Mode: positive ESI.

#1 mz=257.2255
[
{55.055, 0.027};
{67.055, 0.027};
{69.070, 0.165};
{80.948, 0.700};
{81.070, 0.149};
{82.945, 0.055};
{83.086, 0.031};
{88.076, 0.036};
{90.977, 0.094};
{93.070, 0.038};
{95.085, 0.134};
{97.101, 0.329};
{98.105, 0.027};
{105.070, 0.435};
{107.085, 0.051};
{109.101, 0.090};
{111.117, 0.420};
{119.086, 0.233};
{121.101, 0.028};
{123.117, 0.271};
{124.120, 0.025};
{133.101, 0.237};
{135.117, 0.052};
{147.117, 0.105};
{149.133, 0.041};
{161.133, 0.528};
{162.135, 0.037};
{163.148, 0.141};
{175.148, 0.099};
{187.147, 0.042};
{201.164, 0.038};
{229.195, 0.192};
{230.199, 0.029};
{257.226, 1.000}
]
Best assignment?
Ion formula C19H29+; adduct and structure open. Retention time: 317 s.
Peaks:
  69.070 C5H9+
  81.070 C6H9+
  83.086 C6H11+
  93.070 C7H9+
  95.085 C7H11+
  97.101 C7H13+
  105.070 C8H9+
  107.085 C8H11+
  109.101 C8H13+
  111.117 C8H15+
  119.086 C9H11+
  123.117 C9H15+
  133.101 C10H13+
  135.117 C10H15+
  147.117 C11H15+
  149.133 C11H17+
  161.133 C12H17+ (C7H12 lost)
  163.148 C12H19+ (C7H10 lost)
  175.148 C13H19+ (C6H10 lost)
  201.164 C15H21+ (C4H8 lost)
  229.195 C17H25+ (C2H4 lost)
  257.226 C19H29+ (precursor)

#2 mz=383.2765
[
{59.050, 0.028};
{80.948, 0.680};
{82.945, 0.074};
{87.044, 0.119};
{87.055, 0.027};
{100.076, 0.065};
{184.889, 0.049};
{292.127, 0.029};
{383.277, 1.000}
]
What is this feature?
Best ion formula, uncertain: C20H40NaO5+. Another ion of the same compound would help confirm this. Retention time: 335 s.

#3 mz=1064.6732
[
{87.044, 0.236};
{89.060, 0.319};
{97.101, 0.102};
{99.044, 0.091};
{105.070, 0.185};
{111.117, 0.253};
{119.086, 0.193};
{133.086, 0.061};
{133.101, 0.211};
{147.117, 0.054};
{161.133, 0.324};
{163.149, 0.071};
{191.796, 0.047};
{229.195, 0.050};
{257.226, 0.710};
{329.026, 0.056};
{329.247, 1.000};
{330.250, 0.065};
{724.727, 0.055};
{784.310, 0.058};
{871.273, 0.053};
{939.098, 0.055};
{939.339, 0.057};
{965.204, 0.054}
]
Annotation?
Small ions: 163.149 C12H19+, 161.133 C12H17+, 147.117 C11H15+, 133.101 C10H13+, 133.086 C6H13O3+, 119.086 C9H11+, 111.117 C8H15+, 105.070 C8H9+, 99.044 C5H7O2+, 97.101 C7H13+, 89.060 C4H9O2+, 87.044 C4H7O2+. Possible markers: 89.060 (polyethylene glycol unit). Retention time: 300 s.

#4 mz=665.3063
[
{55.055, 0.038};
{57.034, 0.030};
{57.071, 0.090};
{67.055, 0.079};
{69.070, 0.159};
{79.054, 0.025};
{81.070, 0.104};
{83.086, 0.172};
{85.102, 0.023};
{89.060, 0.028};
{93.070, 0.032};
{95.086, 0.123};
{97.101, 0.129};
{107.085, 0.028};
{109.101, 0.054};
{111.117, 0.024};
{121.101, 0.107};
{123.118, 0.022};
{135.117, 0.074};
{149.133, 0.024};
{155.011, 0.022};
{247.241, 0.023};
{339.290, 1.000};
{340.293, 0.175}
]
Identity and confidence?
Small ions: 135.117 C10H15+, 121.101 C9H13+, 109.101 C8H13+, 97.101 C7H13+, 95.086 C7H11+, 83.086 C6H11+, 81.070 C6H9+, 69.070 C5H9+, 67.055 C5H7+, 57.071 C4H9+. Ranked ion formulas (unconfirmed): C36H45N2O10+ 0.10. Retention time: 267 s.

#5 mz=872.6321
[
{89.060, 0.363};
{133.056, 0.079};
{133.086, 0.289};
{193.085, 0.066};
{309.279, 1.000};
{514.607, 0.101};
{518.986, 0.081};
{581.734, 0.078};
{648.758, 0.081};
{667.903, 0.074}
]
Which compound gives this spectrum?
Ion C44H90NO15+, likely [M+NH4]+ of C44H86O15; structure open. Retention time: 335 s.
Ranked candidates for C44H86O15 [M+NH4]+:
  0.20 CCCCCCCCC=CCCCCCCCC(=O)OCCOCCOCCOCCOCCOCCOCCOCCOCCOCCOCCOCCOCCO (in silico)
  0.80 not listed
Peaks:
  89.060 C4H9O2+
  133.086 C6H13O3+
  193.085 C11H13O3+
  309.279 C20H37O2+

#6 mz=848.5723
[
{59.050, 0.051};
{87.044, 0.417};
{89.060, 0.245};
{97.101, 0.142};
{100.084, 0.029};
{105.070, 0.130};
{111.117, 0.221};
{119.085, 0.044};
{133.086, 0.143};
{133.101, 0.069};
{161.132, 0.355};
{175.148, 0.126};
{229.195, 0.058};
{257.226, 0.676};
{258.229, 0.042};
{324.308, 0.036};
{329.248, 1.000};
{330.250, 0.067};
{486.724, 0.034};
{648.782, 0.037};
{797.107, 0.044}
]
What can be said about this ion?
Small ions: 161.132 C12H17+, 133.101 C10H13+, 133.086 C6H13O3+, 111.117 C8H15+, 105.070 C8H9+, 97.101 C7H13+, 89.060 C4H9O2+, 87.044 C4H7O2+, 59.050 C3H7O+. Possible markers: 89.060 (polyethylene glycol unit). Retention time: 307 s.

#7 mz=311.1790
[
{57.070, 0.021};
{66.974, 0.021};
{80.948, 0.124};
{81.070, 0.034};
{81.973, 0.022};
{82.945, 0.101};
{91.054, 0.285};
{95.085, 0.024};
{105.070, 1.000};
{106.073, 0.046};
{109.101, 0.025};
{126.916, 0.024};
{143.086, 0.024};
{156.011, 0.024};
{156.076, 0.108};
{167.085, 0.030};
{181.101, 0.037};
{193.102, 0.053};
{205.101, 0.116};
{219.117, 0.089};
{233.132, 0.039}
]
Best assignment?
Ranked ion formulas (unconfirmed): C24H23+ 0.70. If C24H23+: fragments: 219.117 C17H15+, 205.101 C16H13+, 193.102 C15H13+, 105.070 C8H9+, 91.054 C7H7+. Retention time: 284 s.

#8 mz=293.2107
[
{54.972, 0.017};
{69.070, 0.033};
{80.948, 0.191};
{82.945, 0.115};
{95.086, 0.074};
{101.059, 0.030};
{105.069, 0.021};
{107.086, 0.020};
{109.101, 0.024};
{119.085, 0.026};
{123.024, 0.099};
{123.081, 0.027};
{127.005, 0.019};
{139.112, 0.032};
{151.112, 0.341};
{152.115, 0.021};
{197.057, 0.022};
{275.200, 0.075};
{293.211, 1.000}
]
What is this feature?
Best ion formula, uncertain: C18H29O3+. Retention time: 278 s.
Ranked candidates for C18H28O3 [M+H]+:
  0.29 Mueggelone, CCC=CCC1OC1C=CC1CCCCCCCC(=O)O1
  0.71 not listed
Peaks:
  69.070 C5H9+
  95.086 C7H11+
  101.059 C5H9O2+
  105.069 C8H9+
  107.086 C8H11+
  109.101 C8H13+
  119.085 C9H11+
  123.081 C8H11O+
  139.112 C9H15O+
  151.112 C10H15O+
  275.200 C18H27O2+ (H2O lost)
  293.211 C18H29O3+ (precursor)

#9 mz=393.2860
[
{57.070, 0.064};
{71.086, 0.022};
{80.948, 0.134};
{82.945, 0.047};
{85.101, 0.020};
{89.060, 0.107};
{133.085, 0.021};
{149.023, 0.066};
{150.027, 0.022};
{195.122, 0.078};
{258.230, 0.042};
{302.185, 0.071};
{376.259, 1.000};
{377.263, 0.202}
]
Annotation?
Best ion formula, uncertain: C21H37N4O3+. Retention time: 317 s.
Peaks:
  57.070 C4H9+
  149.023 C8H5O3+
  376.259 C21H34N3O3+ (NH3 lost)

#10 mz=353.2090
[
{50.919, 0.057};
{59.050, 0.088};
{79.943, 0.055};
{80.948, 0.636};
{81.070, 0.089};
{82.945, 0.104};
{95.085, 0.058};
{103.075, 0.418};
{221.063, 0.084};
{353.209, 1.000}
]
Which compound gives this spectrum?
Small ions: 103.075 C5H11O2+, 95.085 C7H11+, 81.070 C6H9+, 59.050 C3H7O+. Retention time: 277 s.

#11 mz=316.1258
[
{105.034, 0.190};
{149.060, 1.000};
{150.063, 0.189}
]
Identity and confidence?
No annotation. Retention time: 268 s.

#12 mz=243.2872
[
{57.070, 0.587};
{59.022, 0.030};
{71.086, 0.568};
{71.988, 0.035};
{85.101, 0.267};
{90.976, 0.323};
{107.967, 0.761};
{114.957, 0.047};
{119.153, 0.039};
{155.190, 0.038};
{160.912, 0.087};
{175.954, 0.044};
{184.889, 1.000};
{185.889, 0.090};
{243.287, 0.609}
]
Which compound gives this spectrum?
Unassigned. Retention time: 345 s.

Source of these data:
Species: Leptospira
Acquired on: Q Exactive
Preparation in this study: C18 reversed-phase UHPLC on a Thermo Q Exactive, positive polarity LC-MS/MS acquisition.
Method: C18 RP-UHPLC Q Exactive positive mode
Medium: EMJH medium
Repository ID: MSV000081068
